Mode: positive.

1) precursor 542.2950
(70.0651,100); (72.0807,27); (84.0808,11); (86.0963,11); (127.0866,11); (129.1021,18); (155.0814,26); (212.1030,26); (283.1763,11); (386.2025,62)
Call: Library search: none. No confident formula. Fragments with one fitting formula: 155.0814 C7H11N2O2+, 129.1021 C6H13N2O+, 127.0866 C6H11N2O+, 86.0963 C5H12N+, 84.0808 C5H10N+, 72.0807 C4H10N+, 70.0651 C4H8N+. Often a marker: 70.0651 (proline immonium); isomers are possible. Retention 3.5 min.

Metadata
Sample origin: Mus musculus
Instrument: Q Exactive
Project: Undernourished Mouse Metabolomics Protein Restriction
